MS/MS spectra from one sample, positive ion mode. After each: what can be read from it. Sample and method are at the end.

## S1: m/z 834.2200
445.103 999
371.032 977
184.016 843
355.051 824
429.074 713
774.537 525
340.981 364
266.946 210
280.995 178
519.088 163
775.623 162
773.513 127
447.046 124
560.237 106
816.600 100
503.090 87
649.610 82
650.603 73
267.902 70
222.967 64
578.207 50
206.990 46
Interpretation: Reads as siloxane background ion. A better scan would help confirm this. Observed at 54.7 min.

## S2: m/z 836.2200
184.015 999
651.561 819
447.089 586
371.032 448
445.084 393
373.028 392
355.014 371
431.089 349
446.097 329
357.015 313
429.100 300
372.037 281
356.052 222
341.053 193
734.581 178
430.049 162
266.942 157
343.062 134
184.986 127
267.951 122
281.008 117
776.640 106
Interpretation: Reads as siloxane background ion. A better scan would help confirm this. Observed at 54.7 min.

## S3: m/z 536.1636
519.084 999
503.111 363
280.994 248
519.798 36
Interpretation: Reads as siloxane background ion. A better scan would help confirm this. Observed at 54.7 min.

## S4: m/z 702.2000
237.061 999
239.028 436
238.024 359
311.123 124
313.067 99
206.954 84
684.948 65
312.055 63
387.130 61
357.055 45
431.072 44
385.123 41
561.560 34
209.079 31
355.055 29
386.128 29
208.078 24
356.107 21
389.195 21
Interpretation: Candidate ion formulas, none certain: C31H37NNaO16+ (90% of fragment height). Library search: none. Observed at 55.9 min.

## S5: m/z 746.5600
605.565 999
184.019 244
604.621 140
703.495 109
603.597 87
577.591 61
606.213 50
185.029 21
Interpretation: Candidate ion formulas, none certain: C41H82NO6P2+ (65% of fragment height). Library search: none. Observed at 56.2 min.

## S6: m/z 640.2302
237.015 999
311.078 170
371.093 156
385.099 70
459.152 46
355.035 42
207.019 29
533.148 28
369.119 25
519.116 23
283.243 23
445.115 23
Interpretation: No confident formula. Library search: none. Observed at 56.5 min.

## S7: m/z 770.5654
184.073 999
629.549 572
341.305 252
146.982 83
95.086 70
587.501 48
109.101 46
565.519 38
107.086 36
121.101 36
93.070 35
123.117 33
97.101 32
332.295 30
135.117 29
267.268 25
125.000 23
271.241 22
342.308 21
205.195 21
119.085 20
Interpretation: Composition C43H81NO8P+; not identified further. A better scan would help confirm this. Observed at 57.8 min.
Annotated peaks: 95.086 C7H11+; 109.101 C8H13+; 184.073 C5H15NO4P+; 341.305 C21H41O3+; 587.501 C38H67O4+; 629.549 C41H73O4+

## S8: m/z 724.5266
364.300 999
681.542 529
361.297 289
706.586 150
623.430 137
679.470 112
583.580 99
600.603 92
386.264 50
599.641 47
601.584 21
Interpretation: Likely formula C39H76NO7P ([M+Na]+, ion C39H76NNaO7P+). Class: Glycerophospholipids. A better scan would help confirm this. Observed at 58.4 min.
Annotated peaks: 361.297 C23H39NO2+•; 364.300 C26H38N+; 679.470 C37H69NaO7P+ (C2H7N lost)

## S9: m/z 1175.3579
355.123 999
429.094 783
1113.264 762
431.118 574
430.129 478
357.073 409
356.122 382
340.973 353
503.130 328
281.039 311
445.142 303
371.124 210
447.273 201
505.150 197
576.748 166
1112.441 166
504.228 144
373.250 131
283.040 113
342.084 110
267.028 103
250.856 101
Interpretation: Ion formula probably C56H64NaO26+. Observed at 58.9 min.
Annotated peaks: 355.123 C13H23O11+; 356.122 C18H21NaO6+•; 357.073 C20H14NaO5+; 371.124 C22H20NaO4+; 373.250 C25H34NaO+; 429.094 C23H18NaO7+; 505.150 C28H25O9+

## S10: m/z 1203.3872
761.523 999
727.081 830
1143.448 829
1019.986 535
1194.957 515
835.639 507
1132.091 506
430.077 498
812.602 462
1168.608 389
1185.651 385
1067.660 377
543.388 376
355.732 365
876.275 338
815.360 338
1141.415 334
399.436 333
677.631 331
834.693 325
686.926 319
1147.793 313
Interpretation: Ion formula probably C58H68NaO26+. Some main peaks are unassigned, so the spectrum may be mixed. Observed at 59.0 min.

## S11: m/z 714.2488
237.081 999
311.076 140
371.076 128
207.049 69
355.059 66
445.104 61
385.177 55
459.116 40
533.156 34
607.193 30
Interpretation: Candidate ion formulas, none certain: C30H46NNaO15P+ (94% of fragment height). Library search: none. Observed at 59.1 min.

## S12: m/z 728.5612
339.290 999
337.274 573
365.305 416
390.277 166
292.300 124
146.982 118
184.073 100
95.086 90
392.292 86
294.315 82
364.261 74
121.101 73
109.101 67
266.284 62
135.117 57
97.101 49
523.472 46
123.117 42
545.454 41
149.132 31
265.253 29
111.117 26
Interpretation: Ion formula probably C41H79NO7P+. A better scan would help confirm this. Observed at 59.3 min.
Annotated peaks: 95.086 C7H11+; 97.101 C7H13+; 109.101 C8H13+; 121.101 C9H13+; 123.117 C9H15+; 135.117 C10H15+; 184.073 C5H15NO4P+; 266.284 C18H36N+; 292.300 C20H38N+; 294.315 C20H40N+; 337.274 C21H37O3+; 339.290 C21H39O3+; 364.261 C18H39NO4P+; 365.305 C23H41O3+; 390.277 C20H41NO4P+; 392.292 C20H43NO4P+; 523.472 C33H63O4+; 545.454 C35H61O4+

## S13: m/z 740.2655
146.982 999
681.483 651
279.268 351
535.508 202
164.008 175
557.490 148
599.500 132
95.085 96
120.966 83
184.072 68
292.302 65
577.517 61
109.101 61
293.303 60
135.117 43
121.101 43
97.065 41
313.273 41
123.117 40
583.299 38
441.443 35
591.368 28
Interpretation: Small ions: 109.101 C8H13+, 95.085 C7H11+. No confident formula. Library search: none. Observed at 59.9 min.

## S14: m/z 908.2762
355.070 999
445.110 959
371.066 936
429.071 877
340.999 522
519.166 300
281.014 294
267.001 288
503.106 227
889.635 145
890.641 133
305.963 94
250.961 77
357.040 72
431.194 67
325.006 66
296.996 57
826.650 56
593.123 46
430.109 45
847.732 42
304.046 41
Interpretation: Reads as siloxane background ion. A better scan would help confirm this. Observed at 60.0 min.

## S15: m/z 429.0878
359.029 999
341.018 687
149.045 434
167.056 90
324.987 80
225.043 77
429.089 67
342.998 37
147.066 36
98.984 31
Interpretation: Reads as siloxane background ion. Observed at 60.1 min.

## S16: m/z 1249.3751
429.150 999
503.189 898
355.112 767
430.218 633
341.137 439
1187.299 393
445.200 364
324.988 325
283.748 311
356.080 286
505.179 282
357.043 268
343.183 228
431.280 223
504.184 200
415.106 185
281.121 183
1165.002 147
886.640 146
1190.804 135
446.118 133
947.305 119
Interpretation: Ion formula probably C64H65O26+. Observed at 60.7 min.
Annotated peaks: 324.988 C5H9O16+; 341.137 C20H21O5+; 355.112 C27H15O+; 429.150 C30H21O3+; 430.218 C21H34O9+•; 431.280 C26H39O5+; 445.200 C28H29O5+; 503.189 C26H31O10+; 504.184 C22H32O13+•; 1187.299 C61H55O25+ (C3H10O lost)

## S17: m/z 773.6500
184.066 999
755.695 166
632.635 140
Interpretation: Ion formula probably C44H90N2O6P+. Observed at 60.9 min.

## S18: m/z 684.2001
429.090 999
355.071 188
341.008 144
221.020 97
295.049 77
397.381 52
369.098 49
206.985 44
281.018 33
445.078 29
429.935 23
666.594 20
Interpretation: Reads as siloxane background ion. A better scan would help confirm this. Observed at 62.1 min.

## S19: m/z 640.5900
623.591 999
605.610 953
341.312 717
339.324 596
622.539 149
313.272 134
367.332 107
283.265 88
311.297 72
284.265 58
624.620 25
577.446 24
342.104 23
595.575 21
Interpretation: Composition C39H78NO5+; not identified further. A better scan would help confirm this. Some main peaks are unassigned, so the spectrum may be mixed. Observed at 62.5 min.

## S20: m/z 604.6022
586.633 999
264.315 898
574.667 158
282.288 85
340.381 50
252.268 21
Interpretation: Reads as inorganic or metal-containing ion. Observed at 63.0 min.

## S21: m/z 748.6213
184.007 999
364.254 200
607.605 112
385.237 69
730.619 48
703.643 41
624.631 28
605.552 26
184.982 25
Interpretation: Precursor loses C2H8NO4P to 607.605. Candidate ion formulas, none certain: C42H87NO7P+ (79% of fragment height). The first would be C42H86NO7P as [M+H]+. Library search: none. Observed at 63.2 min.

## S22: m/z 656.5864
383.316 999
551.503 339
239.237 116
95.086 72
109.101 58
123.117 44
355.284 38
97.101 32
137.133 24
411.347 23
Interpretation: Small ions: 109.101 C8H13+, 95.086 C7H11+. No confident formula. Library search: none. Observed at 64.0 min.

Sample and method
Organism: Mus musculus
Mass spectrometer: LTQ Orbitrap Velos
Preparation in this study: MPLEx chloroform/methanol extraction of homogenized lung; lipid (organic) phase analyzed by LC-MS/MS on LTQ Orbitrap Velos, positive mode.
Time: 7 days
Material: lung
Method: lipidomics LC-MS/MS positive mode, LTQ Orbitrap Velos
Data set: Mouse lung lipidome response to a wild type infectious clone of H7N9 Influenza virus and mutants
Tags: omics, lipidomics, H7N9
